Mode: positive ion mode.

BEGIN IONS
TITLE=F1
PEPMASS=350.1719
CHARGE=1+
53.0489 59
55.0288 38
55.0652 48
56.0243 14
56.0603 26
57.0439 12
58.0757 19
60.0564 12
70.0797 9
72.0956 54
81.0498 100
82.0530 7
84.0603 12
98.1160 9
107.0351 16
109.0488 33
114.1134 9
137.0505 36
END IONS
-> Best ion formula, uncertain: C17H24N3O5+. This ion alone may not settle the call. Much of the strong signal is not assigned to this ion. tR 0.9 min.

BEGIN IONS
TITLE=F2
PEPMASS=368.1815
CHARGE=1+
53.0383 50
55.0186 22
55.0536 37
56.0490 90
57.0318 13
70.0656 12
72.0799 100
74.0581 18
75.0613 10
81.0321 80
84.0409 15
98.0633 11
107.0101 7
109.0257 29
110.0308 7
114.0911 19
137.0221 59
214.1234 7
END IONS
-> Likely formula C17H25N3O6 ([M+H]+, ion C17H26N3O6+). tR 0.9 min.
Peak assignments: 53.0383 C4H5+; 55.0186 C3H3O+; 55.0536 C4H7+; 56.0490 C3H6N+; 70.0656 C4H8N+; 72.0799 C4H10N+; 114.0911 C6H12NO+; 137.0221 C7H5O3+; 214.1234 C14H16NO+

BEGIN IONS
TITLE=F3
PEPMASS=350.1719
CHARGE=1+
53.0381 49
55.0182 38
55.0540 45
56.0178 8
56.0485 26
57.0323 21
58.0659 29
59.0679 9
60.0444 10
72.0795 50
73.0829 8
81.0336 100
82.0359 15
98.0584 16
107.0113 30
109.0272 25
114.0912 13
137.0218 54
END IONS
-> Best ion formula, uncertain: C17H24N3O5+. This ion alone may not settle the call. tR 0.9 min.
Peak assignments: 53.0381 C4H5+; 55.0182 C3H3O+; 55.0540 C4H7+; 56.0485 C3H6N+; 57.0323 C3H5O+; 58.0659 C3H8N+; 60.0444 C2H6NO+; 72.0795 C4H10N+; 81.0336 C5H5O+; 98.0584 C5H8NO+; 109.0272 C6H5O2+; 114.0912 C6H12NO+; 137.0218 C7H5O3+

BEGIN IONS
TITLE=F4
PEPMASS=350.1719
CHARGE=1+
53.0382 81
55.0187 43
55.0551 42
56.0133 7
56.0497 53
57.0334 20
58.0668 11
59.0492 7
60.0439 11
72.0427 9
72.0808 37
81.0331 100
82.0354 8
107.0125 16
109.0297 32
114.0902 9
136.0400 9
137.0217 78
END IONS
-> Best ion formula, uncertain: C17H24N3O5+. This ion alone may not settle the call. tR 0.9 min.
Peak assignments: 53.0382 C4H5+; 55.0187 C3H3O+; 55.0551 C4H7+; 56.0133 C2H2NO+; 56.0497 C3H6N+; 57.0334 C3H5O+; 59.0492 C3H7O+; 60.0439 C2H6NO+; 72.0427 C3H6NO+; 72.0808 C4H10N+; 81.0331 C5H5O+; 109.0297 C6H5O2+; 114.0902 C6H12NO+; 136.0400 C7H6NO2+

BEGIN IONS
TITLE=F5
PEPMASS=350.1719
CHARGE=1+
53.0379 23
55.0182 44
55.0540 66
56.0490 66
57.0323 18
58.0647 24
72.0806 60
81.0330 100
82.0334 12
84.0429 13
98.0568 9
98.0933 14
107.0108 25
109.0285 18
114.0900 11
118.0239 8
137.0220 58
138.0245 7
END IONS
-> Best ion formula, uncertain: C17H24N3O5+. This ion alone may not settle the call. tR 1.0 min.
Peak assignments: 53.0379 C4H5+; 55.0182 C3H3O+; 55.0540 C4H7+; 56.0490 C3H6N+; 57.0323 C3H5O+; 58.0647 C3H8N+; 72.0806 C4H10N+; 81.0330 C5H5O+; 84.0429 C4H6NO+; 109.0285 C6H5O2+; 114.0900 C6H12NO+; 137.0220 C7H5O3+

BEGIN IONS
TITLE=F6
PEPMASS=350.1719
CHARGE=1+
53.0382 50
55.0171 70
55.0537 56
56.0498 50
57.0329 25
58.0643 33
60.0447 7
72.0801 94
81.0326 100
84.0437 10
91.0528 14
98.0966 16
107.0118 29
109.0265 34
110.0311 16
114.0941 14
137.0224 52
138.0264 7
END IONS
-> Best ion formula, uncertain: C17H24N3O5+. This ion alone may not settle the call. tR 1.0 min.
Peak assignments: 53.0382 C4H5+; 55.0171 C3H3O+; 55.0537 C4H7+; 56.0498 C3H6N+; 57.0329 C3H5O+; 58.0643 C3H8N+; 60.0447 C2H6NO+; 72.0801 C4H10N+; 81.0326 C5H5O+; 84.0437 C4H6NO+; 91.0528 C7H7+; 98.0966 C6H12N+; 137.0224 C7H5O3+

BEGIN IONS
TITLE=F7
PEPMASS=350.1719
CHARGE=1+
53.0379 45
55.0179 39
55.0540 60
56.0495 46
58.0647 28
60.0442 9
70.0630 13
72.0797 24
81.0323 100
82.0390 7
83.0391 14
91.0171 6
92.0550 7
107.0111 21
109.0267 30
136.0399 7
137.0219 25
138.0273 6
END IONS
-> Fragments with one fitting formula: 72.0797 C4H10N+, 60.0442 C2H6NO+, 58.0647 C3H8N+, 56.0495 C3H6N+, 55.0540 C4H7+, 55.0179 C3H3O+. Tentative formulas, best first: C22H24NO3+ 0.23. tR 1.0 min.

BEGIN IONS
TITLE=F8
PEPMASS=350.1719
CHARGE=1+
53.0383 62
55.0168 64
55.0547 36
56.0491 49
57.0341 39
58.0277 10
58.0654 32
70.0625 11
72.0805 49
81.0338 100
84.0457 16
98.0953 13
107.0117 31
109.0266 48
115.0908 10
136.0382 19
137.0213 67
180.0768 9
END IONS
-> Best ion formula, uncertain: C17H24N3O5+. This ion alone may not settle the call. tR 1.0 min.
Peak assignments: 53.0383 C4H5+; 55.0168 C3H3O+; 55.0547 C4H7+; 56.0491 C3H6N+; 57.0341 C3H5O+; 58.0277 C2H4NO+; 58.0654 C3H8N+; 72.0805 C4H10N+; 81.0338 C5H5O+; 84.0457 C4H6NO+; 98.0953 C6H12N+; 136.0382 C7H6NO2+; 180.0768 C8H10N3O2+

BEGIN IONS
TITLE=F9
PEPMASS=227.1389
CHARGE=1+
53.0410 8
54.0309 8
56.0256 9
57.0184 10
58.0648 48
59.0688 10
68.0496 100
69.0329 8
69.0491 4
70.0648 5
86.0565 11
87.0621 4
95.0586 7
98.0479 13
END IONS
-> [M+H]+ of C11H18N2O3; a weak lead is cyclo(L-Leu-L-4-Hyp), CC(C)CC1NC(=O)C2CC(O)CN2C1=O or something close to it. Class: Carboxylic acids and derivatives. tR 1.0 min.
Chance of each structure for C11H18N2O3 [M+H]+: cyclo(L-Leu-L-4-Hyp), CC(C)CC1NC(=O)C2CC(O)CN2C1=O (0.22); CC(C)CC1NC(=O)C2C(O)CCN2C1=O (0.06); CCC(C)C1NC(=O)C2CC(O)CN2C1=O (0.04); CCC(C)C1NC(=O)C2C(O)CCN2C1=O (0.04); other (0.64)
Peak assignments: 58.0648 C3H8N+; 68.0496 C4H6N+; 69.0329 C4H5O+; 70.0648 C4H8N+; 95.0586 C5H7N2+

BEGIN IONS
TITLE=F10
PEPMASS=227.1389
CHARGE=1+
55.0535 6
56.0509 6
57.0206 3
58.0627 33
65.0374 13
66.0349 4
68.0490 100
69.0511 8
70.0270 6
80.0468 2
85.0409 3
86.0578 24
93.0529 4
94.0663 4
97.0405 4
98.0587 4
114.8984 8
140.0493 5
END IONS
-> [M+H]+ of C11H18N2O3; a weak lead is cyclo(L-Leu-L-4-Hyp), CC(C)CC1NC(=O)C2CC(O)CN2C1=O or something close to it. Class: Carboxylic acids and derivatives. tR 1.0 min.
Chance of each structure for C11H18N2O3 [M+H]+: cyclo(L-Leu-L-4-Hyp), CC(C)CC1NC(=O)C2CC(O)CN2C1=O (0.22); CC(C)CC1NC(=O)C2C(O)CCN2C1=O (0.06); CCC(C)C1NC(=O)C2CC(O)CN2C1=O (0.04); CCC(C)C1NC(=O)C2C(O)CCN2C1=O (0.04); other (0.64)
Peak assignments: 55.0535 C4H7+; 65.0374 C5H5+; 66.0349 C4H4N+; 68.0490 C4H6N+; 70.0270 C3H4NO+; 94.0663 C6H8N+; 97.0405 C4H5N2O+

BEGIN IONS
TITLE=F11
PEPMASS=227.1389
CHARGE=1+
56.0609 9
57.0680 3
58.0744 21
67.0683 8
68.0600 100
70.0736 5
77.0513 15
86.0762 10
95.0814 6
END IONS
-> Ion formula C11H19N2O3+; adduct and structure open. This scan alone may not settle the call. Much of the strong signal is not assigned to this ion. tR 1.0 min.

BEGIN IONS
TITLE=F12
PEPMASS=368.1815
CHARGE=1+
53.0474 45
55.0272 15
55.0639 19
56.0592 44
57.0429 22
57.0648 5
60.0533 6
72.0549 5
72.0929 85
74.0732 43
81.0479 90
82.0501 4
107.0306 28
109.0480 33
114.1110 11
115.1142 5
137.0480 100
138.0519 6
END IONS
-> Likely formula C17H25N3O6 ([M+H]+, ion C17H26N3O6+). This scan alone may not settle the call. tR 1.0 min.

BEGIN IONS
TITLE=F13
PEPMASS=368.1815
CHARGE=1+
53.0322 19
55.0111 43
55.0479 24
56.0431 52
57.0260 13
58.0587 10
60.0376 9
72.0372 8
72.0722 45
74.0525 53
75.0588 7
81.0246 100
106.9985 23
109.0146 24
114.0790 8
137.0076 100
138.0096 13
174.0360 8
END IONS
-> Best ion formula, uncertain: C17H26N3O6+. This scan alone may not settle the call. Much of the strong signal is not assigned to this ion. tR 1.0 min.

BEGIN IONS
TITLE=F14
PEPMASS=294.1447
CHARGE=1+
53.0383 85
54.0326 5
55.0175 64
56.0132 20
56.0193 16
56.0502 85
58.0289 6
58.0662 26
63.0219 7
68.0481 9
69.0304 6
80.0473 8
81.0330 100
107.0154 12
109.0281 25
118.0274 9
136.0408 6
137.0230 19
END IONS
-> Fragments with one fitting formula: 58.0662 C3H8N+, 58.0289 C2H4NO+, 56.0502 C3H6N+, 56.0132 C2H2NO+, 55.0175 C3H3O+, 54.0326 C3H4N+. Tentative formulas, best first: C14H20N3O4+ 0.14. tR 1.1 min.

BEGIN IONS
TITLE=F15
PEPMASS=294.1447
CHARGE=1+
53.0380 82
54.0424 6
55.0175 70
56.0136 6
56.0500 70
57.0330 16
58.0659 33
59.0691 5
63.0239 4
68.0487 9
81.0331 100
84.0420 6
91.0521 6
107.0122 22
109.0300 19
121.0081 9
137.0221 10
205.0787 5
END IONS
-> Fragments with one fitting formula: 58.0659 C3H8N+, 57.0330 C3H5O+, 56.0500 C3H6N+, 56.0136 C2H2NO+, 55.0175 C3H3O+. Tentative formulas, best first: C12H25NO5P+ 0.38. tR 1.1 min.

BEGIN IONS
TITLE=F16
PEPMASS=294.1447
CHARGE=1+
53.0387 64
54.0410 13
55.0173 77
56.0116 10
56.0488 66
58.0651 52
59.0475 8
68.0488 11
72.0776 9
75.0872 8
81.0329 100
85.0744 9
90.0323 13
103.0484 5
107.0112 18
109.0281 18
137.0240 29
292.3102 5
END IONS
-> Fragments with one fitting formula: 103.0484 C3H7N2O2+, 85.0744 C4H9N2+, 59.0475 C3H7O+, 58.0651 C3H8N+, 56.0488 C3H6N+, 56.0116 C2H2NO+, 55.0173 C3H3O+, 53.0387 C4H5+. Tentative formulas, best first: C12H25NO5P+ 0.40; C14H20N3O4+ 0.29; C19H20NO2+ 0.18. tR 1.1 min.

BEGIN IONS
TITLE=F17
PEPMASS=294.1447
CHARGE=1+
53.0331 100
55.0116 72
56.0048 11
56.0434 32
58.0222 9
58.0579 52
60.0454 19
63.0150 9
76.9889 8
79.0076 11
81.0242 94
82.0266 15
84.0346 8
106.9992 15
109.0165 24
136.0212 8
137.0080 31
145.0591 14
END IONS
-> Fragments with one fitting formula: 145.0591 C5H9N2O3+, 60.0454 C2H6NO+. tR 1.1 min.

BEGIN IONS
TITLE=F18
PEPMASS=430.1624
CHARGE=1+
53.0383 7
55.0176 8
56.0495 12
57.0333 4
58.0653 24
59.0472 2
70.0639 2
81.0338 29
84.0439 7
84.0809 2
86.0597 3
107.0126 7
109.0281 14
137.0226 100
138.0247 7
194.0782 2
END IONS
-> Fragments with one fitting formula: 58.0653 C3H8N+, 56.0495 C3H6N+, 55.0176 C3H3O+. Tentative formulas, best first: C18H28N3O7S+ 0.09. tR 1.2 min.

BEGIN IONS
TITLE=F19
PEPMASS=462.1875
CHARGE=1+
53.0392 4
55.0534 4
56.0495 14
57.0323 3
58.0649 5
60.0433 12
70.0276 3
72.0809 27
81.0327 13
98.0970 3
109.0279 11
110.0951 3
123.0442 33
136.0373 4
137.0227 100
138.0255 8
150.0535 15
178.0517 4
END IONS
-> Best ion formula, uncertain: C22H28N3O8+. tR 1.2 min.
Chance of each structure for C22H27N3O8 [M+H]+: CC(O)C(NC(=O)c1cccc(O)c1O)C(=O)NCCCCNC(=O)c1cccc(O)c1O (in silico) (0.12); CC(OC(=O)c1cccc(O)c1O)C(N)C(=O)NCCCCNC(=O)c1cccc(O)c1O (in silico) (0.05); other (0.83)
Peak assignments: 53.0392 C4H5+; 55.0534 C4H7+; 56.0495 C3H6N+; 58.0649 C3H8N+; 60.0433 C2H6NO+; 72.0809 C4H10N+; 81.0327 C5H5O+; 109.0279 C6H5O2+; 123.0442 C7H7O2+; 137.0227 C7H5O3+; 150.0535 C8H8NO2+

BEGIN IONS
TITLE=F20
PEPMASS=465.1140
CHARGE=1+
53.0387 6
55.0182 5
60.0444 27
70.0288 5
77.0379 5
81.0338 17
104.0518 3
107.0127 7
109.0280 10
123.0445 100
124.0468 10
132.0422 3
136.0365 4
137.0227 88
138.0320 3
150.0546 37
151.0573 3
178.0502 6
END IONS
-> Tentatively 2,3-dihydroxy-N-benzoylserine dimer, O=C(NC(COC(=O)C(CO)NC(=O)c1cccc(O)c1O)C(=O)O)c1cccc(O)c1O (C20H20N2O11, [M+H]+). tR 1.2 min.
Chance of each structure for C20H20N2O11 [M+H]+: 2,3-dihydroxy-N-benzoylserine dimer, O=C(NC(COC(=O)C(CO)NC(=O)c1cccc(O)c1O)C(=O)O)c1cccc(O)c1O (0.53); O=C(NC(CO)C(=O)N(C(=O)c1cccc(O)c1O)C(CO)C(=O)O)c1cccc(O)c1O (0.04); NC(CO)C(=O)OCC(C(=O)O)N(C(=O)c1cccc(O)c1O)C(=O)c1cccc(O)c1O (0.04); other (0.39)
Peak assignments: 53.0387 C4H5+; 55.0182 C3H3O+; 60.0444 C2H6NO+; 70.0288 C3H4NO+; 77.0379 C6H5+; 81.0338 C5H5O+; 109.0280 C6H5O2+; 123.0445 C7H7O2+; 137.0227 C7H5O3+; 150.0546 C8H8NO2+; 178.0502 C9H8NO3+

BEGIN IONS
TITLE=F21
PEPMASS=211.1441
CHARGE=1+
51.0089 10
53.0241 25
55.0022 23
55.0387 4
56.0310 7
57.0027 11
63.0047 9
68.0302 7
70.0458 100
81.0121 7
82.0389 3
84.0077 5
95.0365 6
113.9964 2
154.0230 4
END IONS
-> Best ion formula, uncertain: C11H19N2O2+. Much of the strong signal is not assigned to this ion. tR 1.2 min.

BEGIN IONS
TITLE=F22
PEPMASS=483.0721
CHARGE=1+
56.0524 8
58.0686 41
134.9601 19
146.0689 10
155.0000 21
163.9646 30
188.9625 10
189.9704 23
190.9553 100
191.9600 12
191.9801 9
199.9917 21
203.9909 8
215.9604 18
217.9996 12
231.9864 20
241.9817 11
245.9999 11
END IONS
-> Reads as inorganic or metal-containing ion. This scan alone may not settle the call. tR 1.2 min.

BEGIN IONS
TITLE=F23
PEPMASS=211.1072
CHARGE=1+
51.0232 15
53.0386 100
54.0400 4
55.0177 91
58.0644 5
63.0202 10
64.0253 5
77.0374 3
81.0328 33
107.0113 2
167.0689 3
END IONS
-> Tentative formulas, best first: C10H15N2O3+ 0.82. The first would be C10H14N2O3 as [M+H]+. If C10H15N2O3+: fragments: 81.0328 C5H5O+, 58.0644 C3H8N+, 55.0177 C3H3O+, 53.0386 C4H5+, 51.0232 C4H3+. tR 1.3 min.

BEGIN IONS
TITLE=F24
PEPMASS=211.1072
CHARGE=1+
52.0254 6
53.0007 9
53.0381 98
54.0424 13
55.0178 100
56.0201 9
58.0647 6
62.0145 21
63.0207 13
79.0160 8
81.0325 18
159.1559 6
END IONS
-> Tentative formulas, best first: C10H15N2O3+ 0.79. The first would be C10H14N2O3 as [M+H]+. If C10H15N2O3+: assigned ions: 81.0325 C5H5O+, 79.0160 C5H3O+, 58.0647 C3H8N+, 55.0178 C3H3O+, 53.0381 C4H5+, 53.0007 C3HO+. tR 1.3 min.

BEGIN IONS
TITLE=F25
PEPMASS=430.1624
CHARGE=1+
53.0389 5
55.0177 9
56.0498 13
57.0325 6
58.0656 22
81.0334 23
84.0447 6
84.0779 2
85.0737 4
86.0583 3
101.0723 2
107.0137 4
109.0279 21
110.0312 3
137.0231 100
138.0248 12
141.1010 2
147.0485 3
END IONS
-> Fragments with one fitting formula: 84.0447 C4H6NO+, 58.0656 C3H8N+, 57.0325 C3H5O+, 56.0498 C3H6N+, 55.0177 C3H3O+, 53.0389 C4H5+. Tentative formulas, best first: C18H28N3O7S+ 0.09. tR 1.3 min.

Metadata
Species: Antarctic bacteria
Instrument: Agilent QTOF
Medium: CGA
Treatment: lipopolysaccharide (LPS)
Dataset: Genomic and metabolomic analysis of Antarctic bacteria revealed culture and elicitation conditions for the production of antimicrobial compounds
